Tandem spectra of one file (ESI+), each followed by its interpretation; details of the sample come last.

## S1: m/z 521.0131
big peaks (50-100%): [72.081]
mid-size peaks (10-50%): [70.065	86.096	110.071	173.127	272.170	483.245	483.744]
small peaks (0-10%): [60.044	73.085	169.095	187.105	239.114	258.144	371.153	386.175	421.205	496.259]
Small ions: 110.071 C5H8N3+, 86.096 C5H12N+, 72.081 C4H10N+, 70.065 C4H8N+. No formula scored well. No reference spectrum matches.

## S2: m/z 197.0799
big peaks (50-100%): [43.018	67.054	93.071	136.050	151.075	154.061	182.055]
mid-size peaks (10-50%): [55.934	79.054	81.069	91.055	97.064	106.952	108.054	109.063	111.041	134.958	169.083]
Mass differences fit CH2O2 to 151.075. Small ions: 136.050 C6H6N3O+, 97.064 C6H9O+, 79.054 C6H7+, 67.054 C5H7+. No formula scored well. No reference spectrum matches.

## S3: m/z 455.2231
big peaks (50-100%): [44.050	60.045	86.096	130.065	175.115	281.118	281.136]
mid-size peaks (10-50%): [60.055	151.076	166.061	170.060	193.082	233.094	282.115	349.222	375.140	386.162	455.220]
Small ions: 130.065 C9H8N+. No formula scored well. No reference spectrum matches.

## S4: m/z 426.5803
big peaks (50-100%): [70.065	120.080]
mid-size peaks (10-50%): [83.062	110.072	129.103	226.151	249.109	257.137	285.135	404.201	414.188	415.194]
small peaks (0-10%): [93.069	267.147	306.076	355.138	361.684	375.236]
Small ions: 93.069 C7H9+, 70.065 C4H8N+. No formula scored well. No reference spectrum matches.

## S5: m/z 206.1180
big peaks (50-100%): [160.111 [C11H14N+ (CH2O2 lost)]]
mid-size peaks (10-50%): [91.053	103.052	107.049 [C7H7O+ (C5H9NO lost)]	120.044 [C7H6NO+ (C5H10O lost)]	128.059	136.077	145.089 [C10H11N+•]	206.118 [C12H16NO2+ precursor]]
small peaks (0-10%): [60.958	70.958	93.069 [C7H9+ (C5H7NO2 lost)]	100.114	117.057	131.081	135.089	142.072	163.084]
Best ion formula, uncertain: C12H16NO2+.

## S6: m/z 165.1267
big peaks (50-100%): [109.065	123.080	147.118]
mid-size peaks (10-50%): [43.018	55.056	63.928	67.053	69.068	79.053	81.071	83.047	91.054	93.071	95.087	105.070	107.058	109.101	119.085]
Mass differences fit C3H6 to 123.080, C2H6O to 119.085, C4H8 to 109.065. Small ions: 123.080 C8H11O+, 109.101 C8H13+, 109.065 C7H9O+, 105.070 C8H9+, 91.054 C7H7+. No formula scored well. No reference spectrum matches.

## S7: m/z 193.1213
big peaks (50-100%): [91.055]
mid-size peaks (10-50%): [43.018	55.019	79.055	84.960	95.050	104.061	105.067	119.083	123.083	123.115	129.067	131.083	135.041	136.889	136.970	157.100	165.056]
Mass differences fit 2 H2O to 157.100. Small ions: 43.018 C2H3O+. No formula scored well. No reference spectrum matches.

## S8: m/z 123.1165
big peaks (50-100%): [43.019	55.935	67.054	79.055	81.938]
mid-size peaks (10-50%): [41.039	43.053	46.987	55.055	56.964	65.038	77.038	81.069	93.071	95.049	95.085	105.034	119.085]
Best ion formula, uncertain: C9H15+.

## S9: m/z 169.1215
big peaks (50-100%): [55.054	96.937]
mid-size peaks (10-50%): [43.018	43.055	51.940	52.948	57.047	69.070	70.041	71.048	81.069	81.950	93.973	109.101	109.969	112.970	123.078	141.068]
Mass differences fit C2H4O2 to 109.101. Small ions: 109.101 C8H13+, 55.054 C4H7+. No formula scored well. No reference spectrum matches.

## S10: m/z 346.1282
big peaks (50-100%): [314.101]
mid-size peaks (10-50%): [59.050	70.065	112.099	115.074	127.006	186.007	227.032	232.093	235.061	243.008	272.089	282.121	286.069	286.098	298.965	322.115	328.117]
Likely formula C18H19NO6 ([M+H]+, ion C18H20NO6+).

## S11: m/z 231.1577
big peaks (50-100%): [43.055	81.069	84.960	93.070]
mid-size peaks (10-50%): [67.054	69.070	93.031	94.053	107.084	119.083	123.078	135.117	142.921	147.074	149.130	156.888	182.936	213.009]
Small ions: 81.069 C6H9+, 69.070 C5H9+, 67.054 C5H7+. No formula scored well. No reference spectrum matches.

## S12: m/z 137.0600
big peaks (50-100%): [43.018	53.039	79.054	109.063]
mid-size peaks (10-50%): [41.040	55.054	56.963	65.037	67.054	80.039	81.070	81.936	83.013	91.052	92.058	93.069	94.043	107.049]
Ion formula C8H9O2+; adduct and structure open.

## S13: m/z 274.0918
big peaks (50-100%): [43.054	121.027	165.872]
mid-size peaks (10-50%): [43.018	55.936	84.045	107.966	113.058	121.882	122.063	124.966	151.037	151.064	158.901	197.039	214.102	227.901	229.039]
Small ions: 84.045 C4H6NO+, 43.054 C3H7+, 43.018 C2H3O+. No formula scored well. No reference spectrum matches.

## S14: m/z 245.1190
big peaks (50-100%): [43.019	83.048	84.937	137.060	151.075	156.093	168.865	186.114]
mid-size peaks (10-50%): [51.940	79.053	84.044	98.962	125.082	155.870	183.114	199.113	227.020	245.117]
Mass differences fit CH2O2 to 199.113. Small ions: 151.075 C9H11O2+, 125.082 C5H9N4+. No formula scored well. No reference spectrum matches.

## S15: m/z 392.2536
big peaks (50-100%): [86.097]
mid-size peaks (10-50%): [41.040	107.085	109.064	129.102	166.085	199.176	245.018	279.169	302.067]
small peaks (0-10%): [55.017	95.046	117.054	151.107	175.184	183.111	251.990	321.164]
Small ions: 151.107 C5H15N2O3+, 129.102 C6H13N2O+, 55.017 C3H3O+. No formula scored well. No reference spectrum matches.

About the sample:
Organism or sample type: Homo sapiens
MS platform: 6545 Q-TOF LC/MS
Project: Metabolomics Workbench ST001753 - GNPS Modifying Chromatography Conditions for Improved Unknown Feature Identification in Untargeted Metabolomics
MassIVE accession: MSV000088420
